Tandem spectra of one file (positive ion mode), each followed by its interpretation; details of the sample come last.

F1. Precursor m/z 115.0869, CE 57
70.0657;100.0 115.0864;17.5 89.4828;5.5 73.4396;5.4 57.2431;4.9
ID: Ion formula C5H11N2O+; adduct and structure open. Class: Carboxylic acids and derivatives. A better scan would help confirm this. Eluted at 214 s.
Structure candidates, most likely first: Ornithine, NCCCC(N)C(=O)O as [M+H-H2O]+ 30% | prolinamide, NC(=O)C1CCCN1 as [M+H]+ 5% | not listed 65%
Annotated peaks: 70.0657 C4H8N+ loss of CH3NO | 115.0864 precursor

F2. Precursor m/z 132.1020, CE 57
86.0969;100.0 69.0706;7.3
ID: C6H14NO2+; most likely C6H13NO2 as [M+H]+. No structure assigned. Class: Carboxylic acids and derivatives. Eluted at 216 s.
Structure candidates for C6H13NO2 [M+H]+, most likely first: Leucine, CC(C)CC(N)C(=O)O 34% | Isoleucine, CCC(C)C(N)C(=O)O 10% | Norleucine, CCCCC(N)C(=O)O 3% | not listed 53%
Annotated peaks: 69.0706 C5H9+ loss of CH5NO2 | 86.0969 C5H12N+ loss of CH2O2

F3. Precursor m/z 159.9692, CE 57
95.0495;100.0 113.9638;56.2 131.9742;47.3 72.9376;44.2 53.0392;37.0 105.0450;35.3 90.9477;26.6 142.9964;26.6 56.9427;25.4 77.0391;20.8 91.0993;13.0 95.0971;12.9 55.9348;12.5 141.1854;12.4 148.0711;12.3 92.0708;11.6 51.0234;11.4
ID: Likely iron adduct ion: FeC3H6NO3+. Eluted at 214 s.

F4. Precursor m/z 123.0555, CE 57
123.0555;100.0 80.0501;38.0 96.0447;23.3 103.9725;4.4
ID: Tentatively Nicotinamide, NC(=O)c1cccnc1 or a related isomer (C6H6N2O, [M+H]+). Eluted at 215 s.
Structure candidates for C6H6N2O [M+H]+, most likely first: Nicotinamide, NC(=O)c1cccnc1 48% | Isonicotinamide, NC(=O)c1ccncc1 20% | not listed 32%
Annotated peaks: 80.0501 C5H6N+ loss of HNCO | 96.0447 C5H6NO+ loss of HCN | 123.0555 precursor

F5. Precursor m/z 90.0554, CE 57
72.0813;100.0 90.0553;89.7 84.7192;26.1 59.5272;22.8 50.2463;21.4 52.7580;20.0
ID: Ion formula C3H8NO2+; adduct and structure open. A better scan would help confirm this. Much of the strong signal is not assigned to this ion. Eluted at 211 s.

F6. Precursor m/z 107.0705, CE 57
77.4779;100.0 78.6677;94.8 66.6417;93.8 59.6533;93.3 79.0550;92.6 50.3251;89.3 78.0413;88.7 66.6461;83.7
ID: Best ion formula, uncertain: C4H11O3+. Possibly formed in the source. Much of the strong signal is not assigned to this ion. Eluted at 210 s.

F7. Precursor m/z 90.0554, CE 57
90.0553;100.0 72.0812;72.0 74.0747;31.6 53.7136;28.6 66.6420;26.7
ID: Ion formula C3H8NO2+; adduct and structure open. A better scan would help confirm this. Much of the strong signal is not assigned to this ion. Eluted at 216 s.

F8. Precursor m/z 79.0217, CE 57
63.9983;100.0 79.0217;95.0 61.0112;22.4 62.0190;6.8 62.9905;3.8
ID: Dimethyl sulfoxide, C[S+](C)[O-]; C2H6OS, [M+H]+. No standard was run. Eluted at 210 s.
Structure candidates for C2H6OS [M+H]+, most likely first: Dimethyl sulfoxide, C[S+](C)[O-] 90% | not listed 10%
Annotated peaks: 61.0112 C2H5S+ loss of H2O | 79.0217 precursor

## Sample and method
Acquired on: Thermo Q Exactive HF hybrid Orbitrap
Dose: 20 µM
Material: bacterial growth medium
Treatment: Rizatriptanbenzoate
Medium: Brain Heart Infusion
Run type: medium control
Sample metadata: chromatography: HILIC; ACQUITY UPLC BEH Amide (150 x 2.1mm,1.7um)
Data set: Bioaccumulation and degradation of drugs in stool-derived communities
